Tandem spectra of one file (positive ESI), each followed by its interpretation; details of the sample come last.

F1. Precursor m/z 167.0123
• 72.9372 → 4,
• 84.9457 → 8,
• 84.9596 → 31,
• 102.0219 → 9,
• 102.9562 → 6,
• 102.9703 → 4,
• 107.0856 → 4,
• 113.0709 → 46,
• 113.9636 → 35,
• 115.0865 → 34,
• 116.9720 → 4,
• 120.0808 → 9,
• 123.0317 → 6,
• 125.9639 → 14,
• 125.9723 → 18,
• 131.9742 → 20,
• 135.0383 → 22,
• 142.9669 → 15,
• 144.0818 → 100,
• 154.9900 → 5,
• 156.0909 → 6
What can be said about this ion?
Likely inorganic or metal-containing ion. This scan alone may not settle the call. (p = 0.78). Elutes at 7.5 min.

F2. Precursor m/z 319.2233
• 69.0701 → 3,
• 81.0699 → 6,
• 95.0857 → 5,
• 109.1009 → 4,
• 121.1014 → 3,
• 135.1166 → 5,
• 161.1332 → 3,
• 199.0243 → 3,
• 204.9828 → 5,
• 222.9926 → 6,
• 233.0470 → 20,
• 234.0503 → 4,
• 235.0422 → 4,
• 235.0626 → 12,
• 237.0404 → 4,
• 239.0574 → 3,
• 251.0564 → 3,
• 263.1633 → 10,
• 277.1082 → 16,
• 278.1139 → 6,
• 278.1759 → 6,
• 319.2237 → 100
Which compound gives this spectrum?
Small ions: 135.1166 C10H15+, 121.1014 C9H13+, 109.1009 C8H13+, 95.0857 C7H11+, 81.0699 C6H9+, 69.0701 C5H9+. No formula scored well. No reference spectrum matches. Elutes at 7.5 min.

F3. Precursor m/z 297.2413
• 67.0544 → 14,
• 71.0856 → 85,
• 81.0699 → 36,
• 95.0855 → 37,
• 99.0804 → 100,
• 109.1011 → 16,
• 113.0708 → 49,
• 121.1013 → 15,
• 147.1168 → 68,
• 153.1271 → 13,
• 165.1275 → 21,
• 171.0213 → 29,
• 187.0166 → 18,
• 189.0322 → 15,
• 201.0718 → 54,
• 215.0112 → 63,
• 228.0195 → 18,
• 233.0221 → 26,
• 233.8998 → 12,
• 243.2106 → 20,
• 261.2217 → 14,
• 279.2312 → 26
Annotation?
Tentatively the lipid FA 18:2;O (C18H32O3, [M+H]+). (p = 0.64). Elutes at 7.5 min.
Peak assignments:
- 67.0544 C5H7+
- 71.0856 C5H11+
- 81.0699 C6H9+
- 95.0855 C7H11+
- 99.0804 C6H11O+
- 109.1011 C8H13+
- 121.1013 C9H13+
- 147.1168 C11H15+
- 153.1271 C10H17O+
- 165.1275 C11H17O+
- 243.2106 C18H27+ (loss of 3 H2O)
- 261.2217 C18H29O+ (loss of 2 H2O)
- 279.2312 C18H31O2+ (loss of H2O)

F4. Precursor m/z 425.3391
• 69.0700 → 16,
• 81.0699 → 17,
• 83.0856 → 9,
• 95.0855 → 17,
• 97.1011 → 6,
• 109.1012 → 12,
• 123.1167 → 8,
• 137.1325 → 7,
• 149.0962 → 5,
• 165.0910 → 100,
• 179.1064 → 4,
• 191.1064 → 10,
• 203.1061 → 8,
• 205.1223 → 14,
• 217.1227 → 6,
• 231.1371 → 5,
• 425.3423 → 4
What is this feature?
Tentatively alpha-Tocotrienol, CC(C)=CCCC(C)=CCCC(C)=CCCC1(C)CCc2c(C)c(O)c(C)c(C)c2O1 (C29H44O2, [M+H]+). (p = 0.67). Elutes at 7.3 min.
Peak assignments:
- 69.0700 C5H9+
- 81.0699 C6H9+
- 83.0856 C6H11+
- 95.0855 C7H11+
- 97.1011 C7H13+
- 109.1012 C8H13+
- 123.1167 C9H15+
- 137.1325 C10H17+
- 149.0962 C10H13O+
- 165.0910 C10H13O2+
- 179.1064 C11H15O2+
- 191.1064 C12H15O2+
- 203.1061 C13H15O2+
- 205.1223 C13H17O2+
- 217.1227 C14H17O2+
- 231.1371 C15H19O2+
- 425.3423 C29H45O2+ (precursor)
Structure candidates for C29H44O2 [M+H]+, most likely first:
- alpha-Tocotrienol, CC(C)=CCCC(C)=CCCC(C)=CCCC1(C)CCc2c(C)c(O)c(C)c(C)c2O1 (0.67)
- C=CC(=C(C)CCC=C(C)CCCC(C)C)C1(C)CCc2c(C)c(O)c(C)c(C)c2O1 (0.03)
- other (0.30)

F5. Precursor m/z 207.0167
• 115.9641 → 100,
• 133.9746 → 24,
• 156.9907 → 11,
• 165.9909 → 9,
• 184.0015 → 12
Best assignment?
Likely inorganic or metal-containing ion. (p = 0.80). Elutes at 7.5 min.

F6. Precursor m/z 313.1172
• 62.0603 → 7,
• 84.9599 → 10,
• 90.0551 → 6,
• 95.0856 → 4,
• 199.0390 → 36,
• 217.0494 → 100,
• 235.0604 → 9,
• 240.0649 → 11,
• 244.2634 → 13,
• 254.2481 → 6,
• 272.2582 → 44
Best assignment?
Small ions: 90.0551 C3H8NO2+, 62.0603 C2H8NO+. No formula scored well. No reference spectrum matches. Elutes at 7.5 min.

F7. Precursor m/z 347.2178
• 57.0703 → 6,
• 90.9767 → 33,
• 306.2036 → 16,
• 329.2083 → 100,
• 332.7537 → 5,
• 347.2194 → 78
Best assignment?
Tentative composition C19H32NaO4+. (p = 0.55). Elutes at 7.6 min.
Peak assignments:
- 57.0703 C4H9+
- 329.2083 C19H30NaO3+ (loss of H2O)
- 347.2194 C19H32NaO4+ (precursor)

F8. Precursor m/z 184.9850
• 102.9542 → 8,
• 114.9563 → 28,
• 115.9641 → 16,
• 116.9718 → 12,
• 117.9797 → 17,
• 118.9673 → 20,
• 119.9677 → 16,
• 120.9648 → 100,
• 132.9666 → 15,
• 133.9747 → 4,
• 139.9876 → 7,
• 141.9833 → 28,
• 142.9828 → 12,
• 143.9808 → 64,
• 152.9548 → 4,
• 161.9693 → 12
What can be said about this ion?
Likely inorganic or metal-containing ion. (p = 0.80). Elutes at 7.6 min.

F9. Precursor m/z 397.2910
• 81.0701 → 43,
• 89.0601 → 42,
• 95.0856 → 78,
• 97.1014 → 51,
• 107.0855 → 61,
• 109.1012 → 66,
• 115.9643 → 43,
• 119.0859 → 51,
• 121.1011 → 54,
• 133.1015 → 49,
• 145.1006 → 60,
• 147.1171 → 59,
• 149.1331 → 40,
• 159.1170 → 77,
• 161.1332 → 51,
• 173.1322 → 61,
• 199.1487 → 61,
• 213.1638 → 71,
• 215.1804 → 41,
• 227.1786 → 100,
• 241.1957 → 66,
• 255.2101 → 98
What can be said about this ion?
Tentative composition C21H42NaO5+. This ion alone may not settle the call. (p = 0.68). Elutes at 7.4 min.
Peak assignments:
- 81.0701 C6H9+
- 95.0856 C7H11+
- 97.1014 C7H13+
- 107.0855 C8H11+
- 109.1012 C8H13+
- 119.0859 C9H11+
- 121.1011 C9H13+
- 133.1015 C10H13+
- 145.1006 C11H13+
- 147.1171 C11H15+
- 149.1331 C11H17+
- 159.1170 C12H15+
- 161.1332 C12H17+
- 173.1322 C13H17+
- 199.1487 C15H19+
- 213.1638 C16H21+
- 241.1957 C18H25+
- 255.2101 C19H27+

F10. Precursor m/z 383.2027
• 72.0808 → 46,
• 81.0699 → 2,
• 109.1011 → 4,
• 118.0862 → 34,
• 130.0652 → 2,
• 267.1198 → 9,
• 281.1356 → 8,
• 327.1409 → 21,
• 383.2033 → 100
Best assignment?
The ion is C18H32NaO7+. Elutes at 7.5 min.

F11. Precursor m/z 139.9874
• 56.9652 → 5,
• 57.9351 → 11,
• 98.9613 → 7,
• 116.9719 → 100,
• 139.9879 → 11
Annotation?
Likely inorganic or metal-containing ion. (p = 0.80). Elutes at 7.5 min.

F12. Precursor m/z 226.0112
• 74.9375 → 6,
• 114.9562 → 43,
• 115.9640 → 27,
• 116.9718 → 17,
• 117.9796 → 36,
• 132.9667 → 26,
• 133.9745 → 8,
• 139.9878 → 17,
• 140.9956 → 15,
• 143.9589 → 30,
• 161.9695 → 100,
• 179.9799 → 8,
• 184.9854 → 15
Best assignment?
Likely inorganic or metal-containing ion. (p = 0.80). Elutes at 7.6 min.

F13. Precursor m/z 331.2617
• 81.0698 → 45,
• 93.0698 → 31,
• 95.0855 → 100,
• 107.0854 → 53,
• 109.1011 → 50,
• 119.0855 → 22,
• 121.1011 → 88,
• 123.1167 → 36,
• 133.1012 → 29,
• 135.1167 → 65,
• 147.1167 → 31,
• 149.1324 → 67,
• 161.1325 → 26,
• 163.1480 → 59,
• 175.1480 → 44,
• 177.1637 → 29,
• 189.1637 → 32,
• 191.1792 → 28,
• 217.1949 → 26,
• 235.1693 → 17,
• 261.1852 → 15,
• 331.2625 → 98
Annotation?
Tentatively the lipid FA 22:4;O (C22H36O3, [M+H-H2O]+). (p = 0.81). Elutes at 7.4 min.
Peak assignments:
- 81.0698 C6H9+
- 93.0698 C7H9+
- 95.0855 C7H11+
- 107.0854 C8H11+
- 109.1011 C8H13+
- 119.0855 C9H11+
- 121.1011 C9H13+
- 123.1167 C9H15+
- 133.1012 C10H13+
- 135.1167 C10H15+
- 147.1167 C11H15+
- 149.1324 C11H17+
- 161.1325 C12H17+
- 163.1480 C12H19+
- 175.1480 C13H19+
- 177.1637 C13H21+
- 189.1637 C14H21+
- 191.1792 C14H23+
- 217.1949 C16H25+
- 235.1693 C15H23O2+ (loss of C7H12)
- 261.1852 C17H25O2+ (loss of C5H10)
- 331.2625 C22H35O2+ (precursor)

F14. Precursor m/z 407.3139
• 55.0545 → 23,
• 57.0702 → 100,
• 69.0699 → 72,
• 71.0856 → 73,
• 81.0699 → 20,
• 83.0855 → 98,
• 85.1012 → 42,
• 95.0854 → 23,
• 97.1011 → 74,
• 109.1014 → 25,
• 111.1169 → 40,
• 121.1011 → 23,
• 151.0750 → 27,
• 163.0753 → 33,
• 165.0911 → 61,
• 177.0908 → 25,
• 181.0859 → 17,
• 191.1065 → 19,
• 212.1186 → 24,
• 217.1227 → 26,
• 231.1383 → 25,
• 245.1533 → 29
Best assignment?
Tentative composition C25H43O4+. (p = 0.69). Elutes at 7.4 min.
Peak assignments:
- 55.0545 C4H7+
- 57.0702 C4H9+
- 69.0699 C5H9+
- 71.0856 C5H11+
- 81.0699 C6H9+
- 83.0855 C6H11+
- 85.1012 C6H13+
- 95.0854 C7H11+
- 97.1011 C7H13+
- 109.1014 C8H13+
- 111.1169 C8H15+
- 121.1011 C9H13+
- 151.0750 C9H11O2+
- 163.0753 C10H11O2+
- 165.0911 C10H13O2+
- 177.0908 C11H13O2+
- 181.0859 C10H13O3+
- 191.1065 C12H15O2+
- 212.1186 C15H16O+•
- 217.1227 C14H17O2+

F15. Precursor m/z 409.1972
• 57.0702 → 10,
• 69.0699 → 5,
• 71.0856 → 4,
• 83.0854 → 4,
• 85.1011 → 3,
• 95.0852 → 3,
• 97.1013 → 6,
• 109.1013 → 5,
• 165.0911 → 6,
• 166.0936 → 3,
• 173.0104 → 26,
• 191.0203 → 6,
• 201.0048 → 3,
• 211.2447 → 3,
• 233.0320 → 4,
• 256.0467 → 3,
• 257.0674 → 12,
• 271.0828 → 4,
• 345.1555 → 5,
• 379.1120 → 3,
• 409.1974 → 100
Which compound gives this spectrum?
The ion is C23H30NaO5+. This ion alone may not settle the call. Elutes at 7.4 min.

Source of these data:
Source: Panthera tigris
Acquired on: Q Exactive
Method: LC-MS/MS, Q Exactive, DDA
Extract: 50% methanol
Material: feces
Data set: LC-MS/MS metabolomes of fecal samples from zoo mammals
